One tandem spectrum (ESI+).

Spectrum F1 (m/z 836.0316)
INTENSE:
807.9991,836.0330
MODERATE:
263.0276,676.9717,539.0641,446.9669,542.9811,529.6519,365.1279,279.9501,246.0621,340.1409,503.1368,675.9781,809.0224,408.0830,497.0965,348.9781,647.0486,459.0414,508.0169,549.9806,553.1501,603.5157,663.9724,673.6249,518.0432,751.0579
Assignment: Precursor loses HCN to 809.0224, C2H4 to 807.9991. Retention 69 s.

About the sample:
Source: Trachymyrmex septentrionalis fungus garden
Instrument: maXis
Study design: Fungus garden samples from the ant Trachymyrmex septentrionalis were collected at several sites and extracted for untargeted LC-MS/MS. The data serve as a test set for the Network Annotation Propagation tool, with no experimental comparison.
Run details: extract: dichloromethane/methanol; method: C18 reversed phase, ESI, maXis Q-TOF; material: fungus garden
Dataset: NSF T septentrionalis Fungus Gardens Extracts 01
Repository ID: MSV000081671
